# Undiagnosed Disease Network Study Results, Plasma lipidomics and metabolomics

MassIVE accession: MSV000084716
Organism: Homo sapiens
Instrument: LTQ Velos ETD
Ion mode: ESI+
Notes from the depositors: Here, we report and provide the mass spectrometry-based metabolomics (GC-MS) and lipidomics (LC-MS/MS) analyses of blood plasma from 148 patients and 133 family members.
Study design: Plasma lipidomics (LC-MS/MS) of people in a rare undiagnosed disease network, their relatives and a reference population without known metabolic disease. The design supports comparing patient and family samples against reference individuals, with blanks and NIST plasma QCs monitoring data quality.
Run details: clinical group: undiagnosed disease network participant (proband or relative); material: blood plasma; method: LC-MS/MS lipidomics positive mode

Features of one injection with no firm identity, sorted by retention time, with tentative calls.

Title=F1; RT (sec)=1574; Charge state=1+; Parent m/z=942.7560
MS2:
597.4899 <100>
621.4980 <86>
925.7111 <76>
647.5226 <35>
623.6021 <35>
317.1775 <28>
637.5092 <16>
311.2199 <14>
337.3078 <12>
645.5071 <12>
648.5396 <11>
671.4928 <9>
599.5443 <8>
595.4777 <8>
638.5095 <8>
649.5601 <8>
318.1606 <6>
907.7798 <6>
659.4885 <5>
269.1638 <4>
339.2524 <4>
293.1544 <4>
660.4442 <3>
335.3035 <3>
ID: Ion formula probably C61H100NO6+. A better scan would help confirm this. Estimated probability 0.78.
Annotated peaks: 647.5226 C40H71O6+; 645.5071 C40H69O6+; 623.6021 C43H77NO+•; 621.4980 C37H67NO6+•; 317.1775 C22H23NO+•

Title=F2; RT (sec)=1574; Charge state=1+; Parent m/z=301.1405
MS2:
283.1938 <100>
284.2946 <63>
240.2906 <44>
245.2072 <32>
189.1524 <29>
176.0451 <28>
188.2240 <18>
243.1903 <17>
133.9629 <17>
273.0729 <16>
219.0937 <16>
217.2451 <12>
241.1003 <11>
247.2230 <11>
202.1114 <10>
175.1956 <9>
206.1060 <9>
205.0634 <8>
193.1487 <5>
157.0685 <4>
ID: Ion formula probably C16H22NaO4+. A better scan would help confirm this.

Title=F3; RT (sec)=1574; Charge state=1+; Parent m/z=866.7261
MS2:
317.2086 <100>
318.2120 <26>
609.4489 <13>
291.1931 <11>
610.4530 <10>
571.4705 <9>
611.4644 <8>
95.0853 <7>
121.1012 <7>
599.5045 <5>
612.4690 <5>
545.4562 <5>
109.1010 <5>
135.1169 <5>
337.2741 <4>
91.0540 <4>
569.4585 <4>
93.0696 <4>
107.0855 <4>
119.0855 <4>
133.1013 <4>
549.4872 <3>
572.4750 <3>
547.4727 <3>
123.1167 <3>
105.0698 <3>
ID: Ion formula probably C55H96NO6+.

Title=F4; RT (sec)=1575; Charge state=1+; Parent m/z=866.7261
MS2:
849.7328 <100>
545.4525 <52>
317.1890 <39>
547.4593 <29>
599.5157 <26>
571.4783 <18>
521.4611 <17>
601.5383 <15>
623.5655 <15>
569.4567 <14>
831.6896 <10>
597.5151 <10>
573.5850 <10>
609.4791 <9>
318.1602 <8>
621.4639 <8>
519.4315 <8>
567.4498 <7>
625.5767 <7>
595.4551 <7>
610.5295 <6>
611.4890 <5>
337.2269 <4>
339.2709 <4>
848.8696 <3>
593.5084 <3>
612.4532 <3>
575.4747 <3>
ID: Composition C55H96NO6+; not identified further. A better scan would help confirm this.

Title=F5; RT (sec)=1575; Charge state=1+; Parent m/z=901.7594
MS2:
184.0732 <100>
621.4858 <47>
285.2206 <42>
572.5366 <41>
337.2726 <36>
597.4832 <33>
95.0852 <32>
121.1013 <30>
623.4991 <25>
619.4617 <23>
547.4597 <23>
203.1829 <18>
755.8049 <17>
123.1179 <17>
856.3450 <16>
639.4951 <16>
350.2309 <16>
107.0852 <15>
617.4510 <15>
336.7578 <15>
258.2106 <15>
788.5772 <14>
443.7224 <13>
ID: Low-mass fragments fit 121.1013 C9H13+, 107.0852 C8H11+, 95.0852 C7H11+.

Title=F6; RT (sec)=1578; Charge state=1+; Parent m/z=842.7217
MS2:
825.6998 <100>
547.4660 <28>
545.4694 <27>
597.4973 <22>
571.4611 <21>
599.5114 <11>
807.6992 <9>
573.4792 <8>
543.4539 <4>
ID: Composition C53H96NO6+; not identified further.

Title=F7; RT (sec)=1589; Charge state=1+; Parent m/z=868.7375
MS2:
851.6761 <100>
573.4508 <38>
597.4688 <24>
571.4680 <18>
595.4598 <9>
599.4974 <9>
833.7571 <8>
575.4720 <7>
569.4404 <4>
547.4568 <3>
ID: Ion formula probably C55H98NO6+. Some main peaks are unassigned, so the spectrum may be mixed.

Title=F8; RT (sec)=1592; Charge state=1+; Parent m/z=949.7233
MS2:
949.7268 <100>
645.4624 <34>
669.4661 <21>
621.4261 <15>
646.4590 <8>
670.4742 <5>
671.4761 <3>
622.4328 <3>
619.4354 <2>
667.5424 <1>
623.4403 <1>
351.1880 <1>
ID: Ion formula probably C61H98NaO6+.
Annotated peaks: 949.7268 C61H98NaO6+ (precursor); 645.4624 C44H62NaO2+; 621.4261 C41H58NaO3+

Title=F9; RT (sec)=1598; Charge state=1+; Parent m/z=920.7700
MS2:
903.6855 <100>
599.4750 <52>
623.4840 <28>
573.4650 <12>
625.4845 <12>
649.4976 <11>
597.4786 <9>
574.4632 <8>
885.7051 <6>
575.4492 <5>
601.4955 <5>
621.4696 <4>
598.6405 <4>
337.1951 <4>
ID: Ion formula probably C59H102NO6+. Some main peaks are unassigned, so the spectrum may be mixed.

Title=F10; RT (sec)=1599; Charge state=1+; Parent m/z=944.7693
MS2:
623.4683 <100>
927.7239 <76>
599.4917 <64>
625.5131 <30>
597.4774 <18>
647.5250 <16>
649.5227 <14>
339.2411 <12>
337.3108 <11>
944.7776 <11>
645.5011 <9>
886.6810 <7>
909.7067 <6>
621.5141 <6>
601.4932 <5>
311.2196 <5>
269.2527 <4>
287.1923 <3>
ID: Ion formula probably C61H102NO6+. Estimated probability 0.89.
Annotated peaks: 944.7776 C61H102NO6+ (precursor); 647.5250 C40H71O6+; 623.4683 C40H63O5+; 599.4917 C38H65NO4+•; 339.2411 C19H33NO4+•; 337.3108 C22H41O2+

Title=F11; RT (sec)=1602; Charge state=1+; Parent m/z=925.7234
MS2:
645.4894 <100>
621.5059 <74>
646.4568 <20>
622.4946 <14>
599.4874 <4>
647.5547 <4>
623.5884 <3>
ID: Ion C59H98NaO6+, likely [M+Na]+ of C59H98O6; structure open. Likely class: Glycerolipids. A better scan would help confirm this. Estimated probability 0.75.
Annotated peaks: 645.4894 C43H65O4+; 621.5059 C36H70NaO6+

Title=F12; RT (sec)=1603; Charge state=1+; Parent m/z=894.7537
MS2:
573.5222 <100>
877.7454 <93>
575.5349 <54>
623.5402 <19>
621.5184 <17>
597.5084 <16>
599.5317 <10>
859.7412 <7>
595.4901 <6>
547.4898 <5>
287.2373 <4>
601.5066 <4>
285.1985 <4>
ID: Ion formula probably C57H100NO6+.

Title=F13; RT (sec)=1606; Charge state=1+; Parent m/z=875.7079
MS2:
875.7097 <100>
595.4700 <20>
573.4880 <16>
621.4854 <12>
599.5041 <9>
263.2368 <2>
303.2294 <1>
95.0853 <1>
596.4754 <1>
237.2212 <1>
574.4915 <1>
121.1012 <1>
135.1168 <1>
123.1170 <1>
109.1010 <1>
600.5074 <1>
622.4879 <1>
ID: Ion formula probably C55H96NaO6+.
Annotated peaks: 875.7097 C55H96NaO6+ (precursor); 599.5041 C39H67O4+; 573.4880 C37H65O4+; 303.2294 C18H32NaO2+; 263.2368 C18H31O+; 237.2212 C16H29O+; 121.1012 C9H13+; 95.0853 C7H11+

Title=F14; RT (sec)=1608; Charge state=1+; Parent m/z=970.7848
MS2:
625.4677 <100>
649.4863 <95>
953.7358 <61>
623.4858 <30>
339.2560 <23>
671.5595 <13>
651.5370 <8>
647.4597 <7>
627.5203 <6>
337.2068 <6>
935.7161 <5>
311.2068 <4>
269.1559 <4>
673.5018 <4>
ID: Ion formula probably C63H104NO6+.

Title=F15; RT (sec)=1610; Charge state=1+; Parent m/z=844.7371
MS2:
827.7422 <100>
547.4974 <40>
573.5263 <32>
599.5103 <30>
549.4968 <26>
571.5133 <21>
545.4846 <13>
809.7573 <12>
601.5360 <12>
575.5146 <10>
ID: Composition C53H98NO6+; not identified further. A better scan would help confirm this.

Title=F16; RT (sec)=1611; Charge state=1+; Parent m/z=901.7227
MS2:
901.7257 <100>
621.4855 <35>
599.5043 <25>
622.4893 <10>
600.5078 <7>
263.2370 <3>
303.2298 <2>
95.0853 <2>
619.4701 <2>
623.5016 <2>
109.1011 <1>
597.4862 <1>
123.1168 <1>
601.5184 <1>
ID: Ion formula probably C57H98NaO6+.
Annotated peaks: 901.7257 C57H98NaO6+ (precursor); 599.5043 C39H67O4+; 303.2298 C18H32NaO2+; 263.2370 C18H31O+; 109.1011 C8H13+; 95.0853 C7H11+

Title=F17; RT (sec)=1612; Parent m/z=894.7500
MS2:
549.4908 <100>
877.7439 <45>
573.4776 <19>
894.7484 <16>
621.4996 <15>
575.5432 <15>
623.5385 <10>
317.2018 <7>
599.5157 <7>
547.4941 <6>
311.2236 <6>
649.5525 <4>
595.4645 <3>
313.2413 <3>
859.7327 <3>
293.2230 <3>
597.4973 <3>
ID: Ion formula probably C57H100NO6+. Estimated probability 0.73.
Annotated peaks: 894.7484 C57H100NO6+ (precursor); 623.5385 C42H71O3+; 575.5432 C41H69N+•; 549.4908 C38H63NO+•; 547.4941 C32H67O6+

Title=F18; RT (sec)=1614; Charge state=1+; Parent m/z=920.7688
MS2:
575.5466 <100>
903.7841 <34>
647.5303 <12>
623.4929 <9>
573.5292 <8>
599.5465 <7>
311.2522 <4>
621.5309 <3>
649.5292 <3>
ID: Composition C59H102NO6+; not identified further. A better scan would help confirm this.

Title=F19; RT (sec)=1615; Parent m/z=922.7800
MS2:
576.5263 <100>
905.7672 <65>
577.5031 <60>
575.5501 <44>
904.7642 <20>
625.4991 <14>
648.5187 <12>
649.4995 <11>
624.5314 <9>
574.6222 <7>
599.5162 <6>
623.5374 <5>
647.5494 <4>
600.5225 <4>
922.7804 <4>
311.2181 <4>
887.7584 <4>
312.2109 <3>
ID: Ion formula probably C59H102NO6+. The selected precursor is its M+2 isotope peak.
